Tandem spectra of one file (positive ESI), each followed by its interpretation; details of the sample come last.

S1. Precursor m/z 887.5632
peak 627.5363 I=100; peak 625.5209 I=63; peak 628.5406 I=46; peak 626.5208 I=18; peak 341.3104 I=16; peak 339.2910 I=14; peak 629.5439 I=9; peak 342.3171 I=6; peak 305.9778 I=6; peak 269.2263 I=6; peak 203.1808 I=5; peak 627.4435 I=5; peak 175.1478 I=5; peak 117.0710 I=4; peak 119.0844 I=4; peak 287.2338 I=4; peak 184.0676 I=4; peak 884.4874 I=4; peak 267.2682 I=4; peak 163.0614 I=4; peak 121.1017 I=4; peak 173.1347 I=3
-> A weak lead: PI 38:4, C47H83O13P, [M+H]+. RT = 599 s.
Peaks: m/z 341.3104 C21H41O3+; m/z 339.2910 C21H39O3+; m/z 269.2263 C20H29+; m/z 203.1808 C15H23+; m/z 175.1478 C13H19+; m/z 119.0844 C9H11+; m/z 117.0710 C9H9+

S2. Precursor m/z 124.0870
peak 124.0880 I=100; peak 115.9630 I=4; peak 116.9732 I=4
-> Best ion formula, uncertain: C6H10N3+. RT = 600 s

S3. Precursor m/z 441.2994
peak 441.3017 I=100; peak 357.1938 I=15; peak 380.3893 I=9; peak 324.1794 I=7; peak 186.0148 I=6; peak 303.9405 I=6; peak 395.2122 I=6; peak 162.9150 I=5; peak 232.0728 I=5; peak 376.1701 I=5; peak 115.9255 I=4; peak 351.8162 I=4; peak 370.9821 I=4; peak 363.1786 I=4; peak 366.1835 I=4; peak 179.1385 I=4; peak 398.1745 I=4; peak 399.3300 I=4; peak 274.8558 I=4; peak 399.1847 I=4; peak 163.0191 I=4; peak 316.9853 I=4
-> Ion formula C26H42NaO4+; adduct and structure open. This ion alone may not settle the call. RT = 608 s

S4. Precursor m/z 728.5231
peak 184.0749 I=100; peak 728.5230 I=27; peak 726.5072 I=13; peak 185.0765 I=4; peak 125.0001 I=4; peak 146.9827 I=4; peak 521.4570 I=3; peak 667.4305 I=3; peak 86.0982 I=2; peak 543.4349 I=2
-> C40H75NO8P+; most likely C40H74NO8P as [M+H]+. No structure assigned. Likely class: Glycerophospholipids. RT = 615 s.
Peaks: m/z 728.5230 precursor; m/z 125.0001 C2H6O4P+

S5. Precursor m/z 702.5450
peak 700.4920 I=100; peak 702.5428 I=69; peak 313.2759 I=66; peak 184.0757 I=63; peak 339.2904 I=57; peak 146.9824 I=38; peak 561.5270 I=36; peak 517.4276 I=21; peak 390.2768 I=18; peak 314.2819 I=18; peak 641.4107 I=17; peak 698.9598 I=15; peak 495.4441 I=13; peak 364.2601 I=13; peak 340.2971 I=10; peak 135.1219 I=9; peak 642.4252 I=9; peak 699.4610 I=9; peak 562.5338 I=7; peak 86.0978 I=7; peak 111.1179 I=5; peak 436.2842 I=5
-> Ion formula C39H77NO7P+; adduct and structure open. Likely class: Glycerophospholipids. RT = 602 s.
Peaks: m/z 702.5428 precursor; m/z 562.5338 C33H73NO3P+ (C6H4O4 lost); m/z 561.5270 C37H69O3+ (C2H8NO4P lost); m/z 495.4441 C31H59O4+; m/z 436.2842 C21H43NO6P+; m/z 390.2768 C20H41NO4P+; m/z 364.2601 C18H39NO4P+; m/z 339.2904 C21H39O3+; m/z 313.2759 C19H37O3+; m/z 111.1179 C8H15+; m/z 86.0978 C5H12N+

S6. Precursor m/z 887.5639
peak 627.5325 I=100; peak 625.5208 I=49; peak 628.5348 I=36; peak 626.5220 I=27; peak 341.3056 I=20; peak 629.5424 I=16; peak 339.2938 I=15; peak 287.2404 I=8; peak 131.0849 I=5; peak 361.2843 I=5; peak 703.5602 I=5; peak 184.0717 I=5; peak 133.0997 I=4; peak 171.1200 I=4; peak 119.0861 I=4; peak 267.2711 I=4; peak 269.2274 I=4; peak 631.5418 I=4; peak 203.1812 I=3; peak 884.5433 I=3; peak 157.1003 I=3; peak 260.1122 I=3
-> A weak lead: PI 38:4, C47H83O13P, [M+H]+. RT = 605 s.
Peaks: m/z 341.3056 C21H41O3+; m/z 339.2938 C21H39O3+; m/z 287.2404 C20H31O+; m/z 131.0849 C10H11+

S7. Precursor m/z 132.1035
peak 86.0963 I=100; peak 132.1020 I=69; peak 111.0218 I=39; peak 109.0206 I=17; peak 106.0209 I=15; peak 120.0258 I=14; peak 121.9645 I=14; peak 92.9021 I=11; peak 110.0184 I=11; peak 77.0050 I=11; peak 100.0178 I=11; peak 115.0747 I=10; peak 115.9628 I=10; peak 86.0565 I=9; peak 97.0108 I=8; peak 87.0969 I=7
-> C6H14NO2+; most likely C6H13NO2 as [M+H]+. No structure assigned. RT = 624 s

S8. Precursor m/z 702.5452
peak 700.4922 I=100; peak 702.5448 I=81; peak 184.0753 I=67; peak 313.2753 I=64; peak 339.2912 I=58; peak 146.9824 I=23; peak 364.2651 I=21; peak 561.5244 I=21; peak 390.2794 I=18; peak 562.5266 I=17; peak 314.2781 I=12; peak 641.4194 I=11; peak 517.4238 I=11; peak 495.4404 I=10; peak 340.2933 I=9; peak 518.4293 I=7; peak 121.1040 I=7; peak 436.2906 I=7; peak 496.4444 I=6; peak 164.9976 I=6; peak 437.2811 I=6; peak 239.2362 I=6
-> Ion formula C39H77NO7P+; adduct and structure open. Likely class: Glycerophospholipids. RT = 600 s.
Peaks: m/z 702.5448 precursor; m/z 561.5244 C37H69O3+ (C2H8NO4P lost); m/z 390.2794 C20H41NO4P+; m/z 339.2912 C21H39O3+; m/z 313.2753 C19H37O3+; m/z 239.2362 C16H31O+

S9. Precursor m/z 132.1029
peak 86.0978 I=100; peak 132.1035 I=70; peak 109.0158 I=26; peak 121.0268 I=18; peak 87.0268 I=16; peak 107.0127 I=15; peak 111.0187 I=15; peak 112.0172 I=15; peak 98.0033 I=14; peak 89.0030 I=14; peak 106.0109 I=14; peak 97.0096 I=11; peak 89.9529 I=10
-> C6H14NO2+; most likely C6H13NO2 as [M+H]+. No structure assigned. RT = 623 s

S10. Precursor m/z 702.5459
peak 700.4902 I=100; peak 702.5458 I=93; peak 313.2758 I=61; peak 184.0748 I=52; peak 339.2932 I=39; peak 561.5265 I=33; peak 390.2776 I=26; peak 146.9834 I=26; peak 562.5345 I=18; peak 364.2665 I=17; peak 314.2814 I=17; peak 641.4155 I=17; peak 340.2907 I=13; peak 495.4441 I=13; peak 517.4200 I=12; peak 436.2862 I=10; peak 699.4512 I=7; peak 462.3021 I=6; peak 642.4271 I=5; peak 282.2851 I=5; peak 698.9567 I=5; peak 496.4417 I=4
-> Ion formula C39H77NO7P+; adduct and structure open. Likely class: Glycerophospholipids. RT = 601 s.
Peaks: m/z 702.5458 precursor; m/z 562.5345 C33H73NO3P+ (C6H4O4 lost); m/z 561.5265 C37H69O3+ (C2H8NO4P lost); m/z 496.4417 C30H58NO4+; m/z 495.4441 C31H59O4+; m/z 462.3021 C23H45NO6P+; m/z 436.2862 C21H43NO6P+; m/z 390.2776 C20H41NO4P+; m/z 339.2932 C21H39O3+; m/z 313.2758 C19H37O3+; m/z 146.9834 C4H4O4P+

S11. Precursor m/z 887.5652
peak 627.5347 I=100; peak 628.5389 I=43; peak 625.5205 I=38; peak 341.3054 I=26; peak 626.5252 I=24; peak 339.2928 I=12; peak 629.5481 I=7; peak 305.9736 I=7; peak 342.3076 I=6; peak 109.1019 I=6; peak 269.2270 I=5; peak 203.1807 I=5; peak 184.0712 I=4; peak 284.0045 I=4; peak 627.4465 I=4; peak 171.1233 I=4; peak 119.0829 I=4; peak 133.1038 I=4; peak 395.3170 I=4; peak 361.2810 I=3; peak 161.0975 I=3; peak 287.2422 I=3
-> A weak lead: PI 38:4, C47H83O13P, [M+H]+. RT = 601 s.
Peaks: m/z 341.3054 C21H41O3+; m/z 339.2928 C21H39O3+; m/z 269.2270 C20H29+; m/z 203.1807 C15H23+; m/z 109.1019 C8H13+

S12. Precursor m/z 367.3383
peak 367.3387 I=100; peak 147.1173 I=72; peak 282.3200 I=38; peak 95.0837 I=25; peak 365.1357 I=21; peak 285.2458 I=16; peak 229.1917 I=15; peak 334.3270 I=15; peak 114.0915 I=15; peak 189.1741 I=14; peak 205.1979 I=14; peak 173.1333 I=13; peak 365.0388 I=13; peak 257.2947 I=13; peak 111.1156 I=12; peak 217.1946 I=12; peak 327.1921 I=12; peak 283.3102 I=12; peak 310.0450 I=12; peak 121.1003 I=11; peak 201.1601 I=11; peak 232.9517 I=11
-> Best ion formula, uncertain: C27H43+. A better scan would help confirm this. Much of the strong signal is not assigned to this ion. RT = 619 s

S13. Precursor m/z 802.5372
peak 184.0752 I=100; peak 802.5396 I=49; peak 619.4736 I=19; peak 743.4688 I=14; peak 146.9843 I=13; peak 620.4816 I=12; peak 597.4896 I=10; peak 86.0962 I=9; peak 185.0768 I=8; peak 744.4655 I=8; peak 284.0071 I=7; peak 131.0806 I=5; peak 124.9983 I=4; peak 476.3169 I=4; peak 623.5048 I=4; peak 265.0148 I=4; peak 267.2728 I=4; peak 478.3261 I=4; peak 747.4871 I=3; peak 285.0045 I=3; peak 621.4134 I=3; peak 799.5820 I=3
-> Best ion formula, uncertain: C46H77NO8P+. Likely class: Glycerophospholipids. RT = 636 s.
Peaks: m/z 802.5396 precursor; m/z 744.4655 C42H67NO8P+ (C4H10 lost); m/z 743.4688 C43H68O8P+ (C3H9N lost); m/z 146.9843 C4H4O4P+; m/z 86.0962 C5H12N+

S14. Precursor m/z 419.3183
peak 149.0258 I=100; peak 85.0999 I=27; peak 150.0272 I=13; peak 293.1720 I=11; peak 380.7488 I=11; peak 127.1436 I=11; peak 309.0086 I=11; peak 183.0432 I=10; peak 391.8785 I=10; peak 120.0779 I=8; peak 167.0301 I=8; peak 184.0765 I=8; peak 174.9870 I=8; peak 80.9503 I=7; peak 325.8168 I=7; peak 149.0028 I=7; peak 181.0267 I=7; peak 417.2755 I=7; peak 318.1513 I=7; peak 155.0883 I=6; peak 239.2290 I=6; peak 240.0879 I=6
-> C26H43O4+; most likely C26H42O4 as [M+H]+. No structure assigned. Likely class: Benzene and substituted derivatives. RT = 608 s.
Peaks: m/z 155.0883 C12H11+; m/z 149.0258 C8H5O3+; m/z 85.0999 C6H13+

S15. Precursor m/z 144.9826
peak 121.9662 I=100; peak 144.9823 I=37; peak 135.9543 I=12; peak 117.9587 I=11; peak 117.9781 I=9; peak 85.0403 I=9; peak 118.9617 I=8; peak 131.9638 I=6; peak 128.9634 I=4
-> Reads as inorganic or metal-containing ion. RT = 639 s

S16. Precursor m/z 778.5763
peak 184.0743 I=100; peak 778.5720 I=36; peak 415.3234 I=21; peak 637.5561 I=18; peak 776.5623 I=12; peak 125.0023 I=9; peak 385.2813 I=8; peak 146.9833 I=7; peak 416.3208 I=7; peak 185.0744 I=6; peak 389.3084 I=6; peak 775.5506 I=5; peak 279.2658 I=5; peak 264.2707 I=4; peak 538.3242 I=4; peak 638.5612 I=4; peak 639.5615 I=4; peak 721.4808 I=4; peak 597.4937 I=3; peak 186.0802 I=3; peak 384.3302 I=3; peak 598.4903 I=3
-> Best ion formula, uncertain: C45H81NO7P+. RT = 585 s.
Peaks: m/z 778.5720 precursor; m/z 416.3208 C26H42NO3+; m/z 415.3234 C27H43O3+; m/z 389.3084 C25H41O3+; m/z 264.2707 C18H34N+; m/z 184.0743 C5H15NO4P+; m/z 146.9833 C4H4O4P+; m/z 125.0023 C2H6O4P+

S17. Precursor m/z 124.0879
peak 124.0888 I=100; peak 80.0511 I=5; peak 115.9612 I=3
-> C6H10N3+; most likely C6H9N3 as [M+H]+. No structure assigned. RT = 631 s.
Chance of each structure for C6H9N3 [M+H]+: 0.17 benzene-1,3,5-triamine, Nc1cc(N)cc(N)c1; 0.06 benzene-1,2,4-triamine, Nc1ccc(N)c(N)c1; 0.04 benzene-1,2,3-triamine, Nc1cccc(N)c1N; 0.73 other
Peaks: m/z 124.0888 precursor; m/z 80.0511 C5H6N+ (CH4N2 lost)

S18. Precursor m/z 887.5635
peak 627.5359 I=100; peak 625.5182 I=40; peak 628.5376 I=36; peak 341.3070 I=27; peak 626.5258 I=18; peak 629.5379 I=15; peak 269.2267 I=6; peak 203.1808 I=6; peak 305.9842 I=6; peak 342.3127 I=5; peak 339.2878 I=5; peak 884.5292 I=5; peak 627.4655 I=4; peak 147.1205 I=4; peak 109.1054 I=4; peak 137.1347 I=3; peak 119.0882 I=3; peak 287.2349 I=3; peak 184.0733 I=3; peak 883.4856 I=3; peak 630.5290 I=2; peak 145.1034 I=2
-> A weak lead: PI 38:4, C47H83O13P, [M+H]+. RT = 596 s.
Peaks: m/z 341.3070 C21H41O3+; m/z 339.2878 C21H39O3+; m/z 269.2267 C20H29+; m/z 203.1808 C15H23+

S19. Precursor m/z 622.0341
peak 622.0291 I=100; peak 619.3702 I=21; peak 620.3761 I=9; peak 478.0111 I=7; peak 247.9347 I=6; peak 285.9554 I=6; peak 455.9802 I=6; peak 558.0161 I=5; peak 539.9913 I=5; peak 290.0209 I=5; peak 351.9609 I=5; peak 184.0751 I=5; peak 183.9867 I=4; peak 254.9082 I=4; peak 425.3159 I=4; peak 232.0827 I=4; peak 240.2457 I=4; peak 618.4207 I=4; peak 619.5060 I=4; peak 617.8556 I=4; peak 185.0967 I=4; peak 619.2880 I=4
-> Mass differences fit CH2O2 + H2O to 558.0161. Formula: undetermined. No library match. RT = 590 s

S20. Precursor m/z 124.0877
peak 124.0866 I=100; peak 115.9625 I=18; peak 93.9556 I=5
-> Ion formula C6H10N3+; adduct and structure open. A better scan would help confirm this. RT = 599 s

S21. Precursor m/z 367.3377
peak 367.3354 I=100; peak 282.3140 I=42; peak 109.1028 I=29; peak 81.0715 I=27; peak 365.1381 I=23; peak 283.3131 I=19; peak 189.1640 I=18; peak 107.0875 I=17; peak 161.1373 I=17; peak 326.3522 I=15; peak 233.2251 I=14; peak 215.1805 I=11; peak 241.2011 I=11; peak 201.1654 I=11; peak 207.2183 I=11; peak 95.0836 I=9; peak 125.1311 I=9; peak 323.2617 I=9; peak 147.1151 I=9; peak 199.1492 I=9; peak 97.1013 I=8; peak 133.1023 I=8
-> Best ion formula, uncertain: C27H43+. A better scan would help confirm this. RT = 621 s

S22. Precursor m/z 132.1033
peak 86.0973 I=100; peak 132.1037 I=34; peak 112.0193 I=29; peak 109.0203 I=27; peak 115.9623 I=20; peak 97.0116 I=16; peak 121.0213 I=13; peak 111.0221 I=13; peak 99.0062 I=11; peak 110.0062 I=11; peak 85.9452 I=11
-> C6H14NO2+; most likely C6H13NO2 as [M+H]+. No structure assigned. RT = 621 s

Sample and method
Sample origin: Mus musculus
Acquired on: Bruker impact HD (Q-TOF)
Preparation in this study: Untargeted LC-MS/MS on a Bruker impact HD Q-TOF of extracts from maternal and fetal tissues, serum, urine, feces and cecal content.
Time: embryonic day 17.5
Material: fetal brain
Data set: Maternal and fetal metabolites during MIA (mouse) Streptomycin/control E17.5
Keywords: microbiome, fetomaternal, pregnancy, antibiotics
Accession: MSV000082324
